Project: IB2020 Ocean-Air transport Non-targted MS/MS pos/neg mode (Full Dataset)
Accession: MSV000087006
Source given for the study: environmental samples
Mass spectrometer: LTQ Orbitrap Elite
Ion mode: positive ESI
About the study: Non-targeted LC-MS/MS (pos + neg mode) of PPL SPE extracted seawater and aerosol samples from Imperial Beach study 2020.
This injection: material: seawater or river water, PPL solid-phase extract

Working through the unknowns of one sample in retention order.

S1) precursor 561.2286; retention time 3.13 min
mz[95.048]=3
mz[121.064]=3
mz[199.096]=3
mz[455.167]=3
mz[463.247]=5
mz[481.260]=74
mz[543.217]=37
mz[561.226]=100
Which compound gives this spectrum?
Mass differences fit HPO3 to 481.260. Fragment formulas: 543.217 C20H41NaO13P+, 481.260 C20H42NaO11+, 199.096 C10H15O4+, 95.048 C6H7O+. C20H43NaO14P+; most likely C20H43O14P as [M+Na]+. No structure assigned. Confidence 0.76.
Ranked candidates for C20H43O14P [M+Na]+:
  O=P(O)(O)OCCOCCOCCOCCOCCOCCOCCOCCOCCOCCO (in silico) 0.16
  other 0.84

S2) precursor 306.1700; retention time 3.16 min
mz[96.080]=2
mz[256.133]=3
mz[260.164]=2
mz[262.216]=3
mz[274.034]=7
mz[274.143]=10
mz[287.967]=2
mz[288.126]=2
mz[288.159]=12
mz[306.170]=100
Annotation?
Mass differences fit H2O to 288.159, CH4O to 274.143, CH2O2 to 260.164. Assigned ions: 274.143 C16H20NO3+, 260.164 C16H22NO2+, 96.080 C6H10N+. C17H24NO4+; most likely C17H23NO4 as [M+H]+. No structure assigned.

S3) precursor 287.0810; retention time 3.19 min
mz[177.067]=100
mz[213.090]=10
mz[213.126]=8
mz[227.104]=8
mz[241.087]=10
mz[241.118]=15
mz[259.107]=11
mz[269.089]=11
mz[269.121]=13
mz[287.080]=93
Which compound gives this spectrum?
Ion formula probably C9H21O6P2+. Confidence 0.58.
Ranked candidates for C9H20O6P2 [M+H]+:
  CCC1(COP(C)(=O)OC)COP(C)(=O)OC1 0.38
  other 0.62

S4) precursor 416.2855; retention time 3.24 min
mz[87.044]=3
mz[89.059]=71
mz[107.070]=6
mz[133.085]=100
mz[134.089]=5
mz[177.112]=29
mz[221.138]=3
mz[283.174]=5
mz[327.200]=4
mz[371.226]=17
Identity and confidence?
Mass differences fit C2H7N to 371.226. Assigned ions: 371.226 C16H35O9+, 283.174 C12H27O7+, 177.112 C8H17O4+, 133.085 C6H13O3+, 107.070 C4H11O3+, 89.059 C4H9O2+. C18H42NO9+; most likely C18H38O9 as [M+NH4]+. No structure assigned. Confidence 0.84.
Ranked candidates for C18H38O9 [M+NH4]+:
  3,6,9,12,15,18,21,24-octaoxahexacosan-1-ol, CCOCCOCCOCCOCCOCCOCCOCCOCCO 0.41
  other 0.59

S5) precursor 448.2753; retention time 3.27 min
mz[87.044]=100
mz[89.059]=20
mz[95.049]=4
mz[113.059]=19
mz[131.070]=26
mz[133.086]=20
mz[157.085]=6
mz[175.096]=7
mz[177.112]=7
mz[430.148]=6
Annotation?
Fragment formulas: 131.070 C6H11O3+, 89.059 C4H9O2+, 87.044 C4H7O2+. Ion formula probably C18H42NO11+. Confidence 0.66.

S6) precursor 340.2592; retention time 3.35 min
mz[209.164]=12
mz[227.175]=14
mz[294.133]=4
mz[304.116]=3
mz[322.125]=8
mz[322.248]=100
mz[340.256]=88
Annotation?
Mass differences fit H2O to 322.248. Ranked ion formulas (unconfirmed): C18H34N3O3+ (score 0.93, explains 59%). The first would be C18H33N3O3 as [M+H]+.

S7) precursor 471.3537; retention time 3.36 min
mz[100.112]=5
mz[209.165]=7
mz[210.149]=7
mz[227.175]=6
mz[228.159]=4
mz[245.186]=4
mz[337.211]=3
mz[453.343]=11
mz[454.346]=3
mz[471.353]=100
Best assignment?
Assigned ions: 453.343 C24H45N4O4+, 210.149 C12H20NO2+. C24H47N4O5+; most likely C24H46N4O5 as [M+H]+. No structure assigned. Confidence 0.89.

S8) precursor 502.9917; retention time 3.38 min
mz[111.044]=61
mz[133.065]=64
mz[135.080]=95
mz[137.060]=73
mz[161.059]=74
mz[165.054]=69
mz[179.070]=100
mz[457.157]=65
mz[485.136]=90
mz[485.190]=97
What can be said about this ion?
By mass alone: 135.080 C9H11O+, 111.044 C6H7O2+.

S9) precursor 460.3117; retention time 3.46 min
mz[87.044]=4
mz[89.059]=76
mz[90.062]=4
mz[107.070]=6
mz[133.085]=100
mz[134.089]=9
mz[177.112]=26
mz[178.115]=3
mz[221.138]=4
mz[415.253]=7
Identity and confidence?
Main product ions: 177.112 C8H17O4+, 133.085 C6H13O3+, 89.059 C4H9O2+. Tentatively PEG-10EO, CCOCCOCCOCCOCCOCCOCCOCCOCCOCCO (C20H42O10, [M+NH4]+). Confidence 0.55.
Ranked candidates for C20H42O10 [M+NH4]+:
  PEG-10EO, CCOCCOCCOCCOCCOCCOCCOCCOCCOCCO 0.55
  other 0.45

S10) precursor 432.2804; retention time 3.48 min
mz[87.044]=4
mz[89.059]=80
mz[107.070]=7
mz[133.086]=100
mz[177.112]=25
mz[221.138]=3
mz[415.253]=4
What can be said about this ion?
Main product ions: 133.086 C6H13O3+, 89.059 C4H9O2+. [M+NH4]+ of C18H38O10, probably Nonaethylene glycol, OCCOCCOCCOCCOCCOCCOCCOCCOCCO. Confidence 0.88.
Ranked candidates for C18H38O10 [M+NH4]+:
  Nonaethylene glycol, OCCOCCOCCOCCOCCOCCOCCOCCOCCO 0.88
  other 0.12

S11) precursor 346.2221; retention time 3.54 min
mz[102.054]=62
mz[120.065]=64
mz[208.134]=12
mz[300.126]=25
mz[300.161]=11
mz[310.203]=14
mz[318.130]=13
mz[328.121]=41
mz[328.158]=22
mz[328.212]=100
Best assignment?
Assigned ions: 120.065 C4H10NO3+, 102.054 C4H8NO2+. C17H32NO6+; most likely C17H31NO6 as [M+H]+. No structure assigned.

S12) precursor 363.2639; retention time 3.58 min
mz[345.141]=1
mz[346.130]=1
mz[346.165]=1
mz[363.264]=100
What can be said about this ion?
Ion formula probably C21H35N2O3+.

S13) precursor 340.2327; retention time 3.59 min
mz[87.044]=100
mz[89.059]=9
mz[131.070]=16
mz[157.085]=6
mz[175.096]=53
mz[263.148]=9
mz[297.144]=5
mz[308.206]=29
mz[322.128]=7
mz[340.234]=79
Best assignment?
Mass differences fit CH4O to 308.206. Ranked ion formulas (unconfirmed): C15H34NO7+ (score 0.52, explains 71%). If C15H34NO7+: assigned ions: 175.096 C8H15O4+, 87.044 C4H7O2+.

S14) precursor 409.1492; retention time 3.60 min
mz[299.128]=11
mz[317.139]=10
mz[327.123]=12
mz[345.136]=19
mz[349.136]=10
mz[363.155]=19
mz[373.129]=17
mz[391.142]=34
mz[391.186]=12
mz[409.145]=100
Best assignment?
Not annotated.

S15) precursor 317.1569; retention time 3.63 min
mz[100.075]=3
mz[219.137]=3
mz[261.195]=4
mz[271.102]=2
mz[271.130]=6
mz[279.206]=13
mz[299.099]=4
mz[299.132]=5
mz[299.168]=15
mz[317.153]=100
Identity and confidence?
By mass alone: 100.075 C5H10NO+.

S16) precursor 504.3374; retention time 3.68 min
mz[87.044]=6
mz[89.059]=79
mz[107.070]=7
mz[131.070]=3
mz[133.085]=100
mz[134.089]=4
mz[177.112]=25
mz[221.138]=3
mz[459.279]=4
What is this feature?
Main product ions: 177.112 C8H17O4+, 133.085 C6H13O3+, 107.070 C4H11O3+, 89.059 C4H9O2+, 87.044 C4H7O2+. Tentatively CCOCCOCCOCCOCCOCCOCCOCCOCCOCCOCCO (C22H46O11, [M+NH4]+). Likely class: Organooxygen compounds. Confidence 0.64.
Ranked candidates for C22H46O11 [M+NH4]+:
  CCOCCOCCOCCOCCOCCOCCOCCOCCOCCOCCO 0.64
  OCCOCCOCCOCCOCCCCOCCOCCOCCOCCOCCO 0.03
  other 0.33

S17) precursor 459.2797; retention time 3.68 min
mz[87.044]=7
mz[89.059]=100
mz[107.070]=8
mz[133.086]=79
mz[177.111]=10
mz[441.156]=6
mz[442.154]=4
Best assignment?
Assigned ions: 177.111 C8H17O4+, 133.086 C6H13O3+, 107.070 C4H11O3+, 89.059 C4H9O2+. [M+H]+ of C20H42O11, probably decaethylene glycol, OCCOCCOCCOCCOCCOCCOCCOCCOCCOCCO. Likely class: Organooxygen compounds. Confidence 0.71.
Ranked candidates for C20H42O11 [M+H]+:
  decaethylene glycol, OCCOCCOCCOCCOCCOCCOCCOCCOCCOCCO 0.71
  other 0.29

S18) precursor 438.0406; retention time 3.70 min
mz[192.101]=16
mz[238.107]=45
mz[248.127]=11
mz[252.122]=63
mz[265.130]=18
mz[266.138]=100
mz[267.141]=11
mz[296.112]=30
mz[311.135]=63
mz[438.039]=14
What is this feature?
Unknown.

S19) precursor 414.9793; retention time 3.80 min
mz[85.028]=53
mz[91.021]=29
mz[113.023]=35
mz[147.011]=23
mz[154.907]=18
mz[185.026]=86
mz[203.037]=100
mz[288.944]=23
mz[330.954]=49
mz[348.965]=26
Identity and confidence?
By mass alone: 113.023 C5H5O3+, 85.028 C4H5O2+.

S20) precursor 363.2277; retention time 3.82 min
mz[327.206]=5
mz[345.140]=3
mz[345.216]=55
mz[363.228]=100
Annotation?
Mass differences fit H2O to 345.216. Main product ions: 345.216 C20H29N2O3+, 327.206 C20H27N2O2+. C20H31N2O4+; most likely C20H30N2O4 as [M+H]+. No structure assigned. Confidence 0.74.

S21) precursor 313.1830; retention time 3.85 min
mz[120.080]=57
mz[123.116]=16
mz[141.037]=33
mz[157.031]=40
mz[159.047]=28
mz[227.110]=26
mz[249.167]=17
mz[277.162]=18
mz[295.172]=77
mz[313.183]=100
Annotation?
Mass differences fit H2O to 295.172, 2 H2O to 277.162, CH2O2 + H2O to 249.167. By mass alone: 123.116 C9H15+.

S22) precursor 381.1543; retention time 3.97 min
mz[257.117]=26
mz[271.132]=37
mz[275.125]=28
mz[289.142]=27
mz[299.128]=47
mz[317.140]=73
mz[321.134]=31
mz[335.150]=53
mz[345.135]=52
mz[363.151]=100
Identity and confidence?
No annotation.

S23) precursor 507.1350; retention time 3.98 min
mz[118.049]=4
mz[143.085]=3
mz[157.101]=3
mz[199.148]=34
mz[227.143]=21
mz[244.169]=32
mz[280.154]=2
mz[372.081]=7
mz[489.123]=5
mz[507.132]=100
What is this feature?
Mass differences fit H2O to 489.123. By mass alone: 157.101 C12H13+, 143.085 C11H11+, 118.049 C4H8NO3+.

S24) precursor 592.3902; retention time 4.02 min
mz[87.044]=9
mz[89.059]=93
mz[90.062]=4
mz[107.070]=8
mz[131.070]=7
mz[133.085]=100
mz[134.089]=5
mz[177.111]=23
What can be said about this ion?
Main product ions: 177.111 C8H17O4+, 133.085 C6H13O3+, 131.070 C6H11O3+, 107.070 C4H11O3+, 89.059 C4H9O2+, 87.044 C4H7O2+. C26H58NO13+; most likely C26H54O13 as [M+NH4]+. No structure assigned. Likely class: Organooxygen compounds. Confidence 0.77.
Ranked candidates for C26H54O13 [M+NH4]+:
  CCOCCOCCOCCOCCOCCOCCOCCOCCOCCOCCOCCOCCO 0.43
  OCCOCCOCCOCCOCCOCCCCOCCOCCOCCOCCOCCOCCO 0.05
  other 0.52

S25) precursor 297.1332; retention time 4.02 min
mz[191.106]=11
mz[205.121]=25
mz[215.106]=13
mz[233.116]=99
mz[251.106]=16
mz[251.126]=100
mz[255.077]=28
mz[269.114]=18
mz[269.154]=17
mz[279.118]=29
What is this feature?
Mass differences fit CH2O2 to 251.126, CH2O2 + H2O to 233.116.

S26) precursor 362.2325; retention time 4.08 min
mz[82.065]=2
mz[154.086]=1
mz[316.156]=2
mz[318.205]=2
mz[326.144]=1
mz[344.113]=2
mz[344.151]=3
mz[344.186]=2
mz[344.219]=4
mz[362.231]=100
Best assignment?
Ion formula C21H32NO4+; adduct and structure open. This scan alone may not settle the call.

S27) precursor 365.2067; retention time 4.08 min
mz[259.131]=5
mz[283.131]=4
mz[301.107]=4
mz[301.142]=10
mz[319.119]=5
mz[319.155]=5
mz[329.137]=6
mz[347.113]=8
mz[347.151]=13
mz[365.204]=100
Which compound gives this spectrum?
Ion formula probably C19H29N2O5+. Another ion of the same compound would help confirm this.

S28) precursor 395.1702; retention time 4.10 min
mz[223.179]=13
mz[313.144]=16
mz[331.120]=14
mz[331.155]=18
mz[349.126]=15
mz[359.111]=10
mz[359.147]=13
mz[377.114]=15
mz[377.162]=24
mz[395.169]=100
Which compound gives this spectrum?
Mass differences fit 2 H2O to 359.147, C2H6O to 349.126. Ion formula probably C20H27O8+. This scan alone may not settle the call.

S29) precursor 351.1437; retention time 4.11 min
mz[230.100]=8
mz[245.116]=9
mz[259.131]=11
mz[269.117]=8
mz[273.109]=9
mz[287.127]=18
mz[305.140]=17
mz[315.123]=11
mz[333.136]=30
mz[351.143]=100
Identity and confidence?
Mass differences fit CH2O2 + H2O to 287.127. Main product ions: 287.127 C17H19O4+, 269.117 C17H17O3+, 259.131 C16H19O3+, 245.116 C15H17O3+. C18H23O7+; most likely C18H22O7 as [M+H]+. No structure assigned.

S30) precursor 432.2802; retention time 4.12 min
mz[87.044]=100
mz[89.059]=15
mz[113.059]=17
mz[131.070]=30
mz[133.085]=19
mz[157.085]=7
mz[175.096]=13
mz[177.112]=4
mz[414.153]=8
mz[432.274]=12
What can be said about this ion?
Fragment formulas: 133.085 C6H13O3+, 131.070 C6H11O3+, 87.044 C4H7O2+. Tentatively Nonaethylene glycol, OCCOCCOCCOCCOCCOCCOCCOCCOCCO (C18H38O10, [M+NH4]+). Likely class: Organooxygen compounds. Confidence 0.63.
Ranked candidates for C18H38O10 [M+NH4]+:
  Nonaethylene glycol, OCCOCCOCCOCCOCCOCCOCCOCCOCCO 0.63
  other 0.37
